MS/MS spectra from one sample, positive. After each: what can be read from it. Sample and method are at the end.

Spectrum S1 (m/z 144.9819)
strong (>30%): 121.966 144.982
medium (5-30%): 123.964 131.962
Likely inorganic or metal-containing ion. Confidence 0.80. Elutes at 13.6 min.

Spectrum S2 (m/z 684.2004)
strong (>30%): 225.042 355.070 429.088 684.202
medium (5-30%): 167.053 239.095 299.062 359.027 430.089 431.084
Likely siloxane background ion. A better scan would help confirm this. Confidence 0.93. Elutes at 13.7 min.

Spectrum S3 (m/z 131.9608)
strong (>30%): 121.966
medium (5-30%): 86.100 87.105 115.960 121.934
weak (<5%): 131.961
Likely inorganic or metal-containing ion. A better scan would help confirm this. Confidence 0.76. Elutes at 14.0 min.

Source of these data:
Species: Citrus medica
MS platform: maXis 4G
Run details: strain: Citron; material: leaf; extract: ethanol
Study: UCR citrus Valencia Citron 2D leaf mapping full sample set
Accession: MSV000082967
